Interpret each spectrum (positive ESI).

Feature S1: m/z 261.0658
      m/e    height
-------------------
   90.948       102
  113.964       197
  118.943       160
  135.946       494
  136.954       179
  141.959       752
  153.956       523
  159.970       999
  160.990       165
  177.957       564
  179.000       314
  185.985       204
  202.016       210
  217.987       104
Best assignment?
Likely iron adduct ion: FeC9H19NO4+. (p = 0.83). Retention time: 26.8 min. Energy setting: 30.

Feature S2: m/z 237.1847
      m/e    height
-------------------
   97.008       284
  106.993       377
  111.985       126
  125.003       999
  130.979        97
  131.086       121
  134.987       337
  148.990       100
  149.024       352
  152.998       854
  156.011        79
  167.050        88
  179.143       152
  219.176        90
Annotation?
Best ion formula, uncertain: C15H25O2+. The call may need more than this one scan. Some main peaks are unassigned, so the spectrum may be mixed. The spectrum may be mixed. Retention time: 26.8 min. Energy setting: 30.

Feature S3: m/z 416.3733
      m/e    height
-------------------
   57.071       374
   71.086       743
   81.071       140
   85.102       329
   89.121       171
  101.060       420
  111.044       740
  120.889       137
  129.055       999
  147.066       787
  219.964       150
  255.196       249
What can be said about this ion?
C24H50NO4+; most likely C24H46O4 as [M+NH4]+. No structure assigned. Class: Fatty Acyls. (p = 0.94). Retention time: 26.8 min. Energy setting: 30.
Possible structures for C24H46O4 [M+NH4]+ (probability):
bis(7-methyloctyl) hexanedioate, CC(C)CCCCCCOC(=O)CCCCC(=O)OCCCCCCC(C)C, p=0.10
dinonyl hexanedioate, CCCCCCCCCOC(=O)CCCCC(=O)OCCCCCCCCC, p=0.04
not listed, p=0.86
Fragment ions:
147.066 C6H11O4+
129.055 C6H9O3+
111.044 C6H7O2+
101.060 C5H9O2+
85.102 C6H13+
71.086 C5H11+
57.071 C4H9+

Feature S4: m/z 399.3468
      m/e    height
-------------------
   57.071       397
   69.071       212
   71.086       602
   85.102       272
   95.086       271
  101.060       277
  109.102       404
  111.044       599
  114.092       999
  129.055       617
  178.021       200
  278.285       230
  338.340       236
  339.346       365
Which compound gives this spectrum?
C24H47O4+; most likely C24H46O4 as [M+H]+. No structure assigned. (p = 0.94). Retention time: 26.8 min. Energy setting: 30.
Fragment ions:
129.055 C6H9O3+
111.044 C6H7O2+
109.102 C8H13+
101.060 C5H9O2+
95.086 C7H11+
85.102 C6H13+
71.086 C5H11+
69.071 C5H9+
57.071 C4H9+

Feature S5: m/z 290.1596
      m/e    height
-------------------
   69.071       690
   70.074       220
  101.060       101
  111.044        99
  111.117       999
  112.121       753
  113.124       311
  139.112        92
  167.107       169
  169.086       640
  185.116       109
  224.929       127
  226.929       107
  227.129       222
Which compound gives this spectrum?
Best ion formula, uncertain: C13H24NO6+. (p = 0.64). Retention time: 26.9 min. Energy setting: 30.
Fragment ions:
227.129 C12H19O4+ (loss of CH5NO2)
169.086 C9H13O3+
167.107 C10H15O2+
139.112 C9H15O+
111.117 C8H15+
111.044 C6H7O2+
101.060 C5H9O2+
69.071 C5H9+

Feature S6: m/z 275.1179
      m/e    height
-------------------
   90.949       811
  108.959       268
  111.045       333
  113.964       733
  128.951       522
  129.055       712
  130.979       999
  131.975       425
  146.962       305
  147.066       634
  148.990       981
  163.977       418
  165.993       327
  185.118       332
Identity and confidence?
Likely iron adduct ion: FeC11H25NO3+. (p = 0.91). Retention time: 26.9 min. Energy setting: 30.

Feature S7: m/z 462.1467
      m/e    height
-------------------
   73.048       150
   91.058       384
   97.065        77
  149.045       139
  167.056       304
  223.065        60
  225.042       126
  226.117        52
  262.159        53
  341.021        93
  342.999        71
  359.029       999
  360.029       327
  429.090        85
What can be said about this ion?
Likely siloxane background ion. (p = 0.95). Retention time: 26.9 min. Energy setting: 30.

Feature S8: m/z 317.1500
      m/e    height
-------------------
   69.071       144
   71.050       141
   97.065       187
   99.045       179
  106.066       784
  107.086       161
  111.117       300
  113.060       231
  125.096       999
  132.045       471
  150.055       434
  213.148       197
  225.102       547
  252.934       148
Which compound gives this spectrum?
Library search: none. Formula: undetermined. Retention time: 26.9 min. Energy setting: 30.

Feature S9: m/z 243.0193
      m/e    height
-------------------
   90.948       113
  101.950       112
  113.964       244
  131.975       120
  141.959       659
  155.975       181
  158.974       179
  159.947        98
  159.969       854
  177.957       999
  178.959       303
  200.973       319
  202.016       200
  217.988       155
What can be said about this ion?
Likely inorganic or metal-containing ion. (p = 0.80). Retention time: 27.0 min. Energy setting: 30.

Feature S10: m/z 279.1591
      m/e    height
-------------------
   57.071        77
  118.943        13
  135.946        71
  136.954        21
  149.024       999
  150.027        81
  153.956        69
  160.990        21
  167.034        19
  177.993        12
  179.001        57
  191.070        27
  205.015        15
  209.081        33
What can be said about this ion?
[M+H]+ of C16H22O4; a weak lead is Dibutyl phthalate, CCCCOC(=O)c1ccccc1C(=O)OCCCC or something close to it. (p = 0.54). Retention time: 27.0 min. Energy setting: 30.
Possible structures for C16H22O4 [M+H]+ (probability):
Dibutyl phthalate, CCCCOC(=O)c1ccccc1C(=O)OCCCC, p=0.54
Diisobutyl phthalate, CC(C)COC(=O)c1ccccc1C(=O)OCC(C)C, p=0.11
not listed, p=0.35
Fragment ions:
149.024 C8H5O3+
57.071 C4H9+

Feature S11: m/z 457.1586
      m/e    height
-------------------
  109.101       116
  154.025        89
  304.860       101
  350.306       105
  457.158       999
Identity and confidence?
Best ion formula, uncertain: C21H26N2NaO8+. This ion alone may not settle the call. Retention time: 27.0 min. Energy setting: 30.

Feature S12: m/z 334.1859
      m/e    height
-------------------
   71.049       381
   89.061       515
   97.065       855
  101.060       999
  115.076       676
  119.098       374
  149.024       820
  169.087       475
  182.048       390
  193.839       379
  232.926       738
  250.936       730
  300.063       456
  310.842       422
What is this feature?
Best ion formula, uncertain: C15H28NO7+. The call may need more than this one scan. (p = 0.78). Retention time: 27.0 min. Energy setting: 30.
Fragment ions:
169.087 C9H13O3+
149.024 C8H5O3+
115.076 C6H11O2+
101.060 C5H9O2+
97.065 C6H9O+
89.061 C4H9O2+
71.049 C4H7O+

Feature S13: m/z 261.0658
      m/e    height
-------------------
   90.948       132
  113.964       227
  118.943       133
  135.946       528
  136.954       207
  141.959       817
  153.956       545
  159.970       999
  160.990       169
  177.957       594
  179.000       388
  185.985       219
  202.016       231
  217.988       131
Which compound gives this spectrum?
Likely iron adduct ion: FeC9H19NO4+. (p = 0.83). Retention time: 27.1 min. Energy setting: 30.

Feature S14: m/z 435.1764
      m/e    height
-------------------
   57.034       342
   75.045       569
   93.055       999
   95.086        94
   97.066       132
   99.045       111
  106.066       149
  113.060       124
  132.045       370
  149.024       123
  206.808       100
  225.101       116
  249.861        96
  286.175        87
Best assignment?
Best ion formula, uncertain: C21H27N2O8+. (p = 0.63). Retention time: 27.1 min. Energy setting: 30.
Possible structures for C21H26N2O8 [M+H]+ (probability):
O=C(Nc1ccc(Cc2ccc(NC(=O)OCC(O)CO)cc2)cc1)OCC(O)CO (in silico), p=0.18
not listed, p=0.82
Fragment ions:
149.024 C8H5O3+
132.045 C8H6NO+
113.060 C6H9O2+
106.066 C7H8N+
99.045 C5H7O2+
97.066 C6H9O+
95.086 C7H11+
93.055 C3H9O3+
75.045 C3H7O2+
57.034 C3H5O+

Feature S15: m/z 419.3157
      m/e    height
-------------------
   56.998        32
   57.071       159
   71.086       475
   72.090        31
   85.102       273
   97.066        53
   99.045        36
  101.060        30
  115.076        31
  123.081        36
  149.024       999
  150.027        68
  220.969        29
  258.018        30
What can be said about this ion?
C26H43O4+; most likely C26H42O4 as [M+H]+. No structure assigned. (p = 0.98). Retention time: 27.1 min. Energy setting: 30.
Possible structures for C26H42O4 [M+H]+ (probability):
Diisononyl phthalate, CC(C)CCCCCCOC(=O)c1ccccc1C(=O)OCCCCCCC(C)C, p=0.30
Bis(3,5,5-trimethylhexyl) phthalate, CC(CCOC(=O)c1ccccc1C(=O)OCCC(C)CC(C)(C)C)CC(C)(C)C, p=0.05
bis(2,4-dimethylheptyl) benzene-1,2-dicarboxylate, CCCC(C)CC(C)COC(=O)c1ccccc1C(=O)OCC(C)CC(C)CCC, p=0.03
not listed, p=0.62
Fragment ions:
149.024 C8H5O3+
97.066 C6H9O+
85.102 C6H13+
71.086 C5H11+
57.071 C4H9+

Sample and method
Source given for the study: Reticulitermes speratus
Acquired on: Q Exactive
Run details: tissue: King food; isolate: KF_MT552; organism: Reticulitermes speratus
Repository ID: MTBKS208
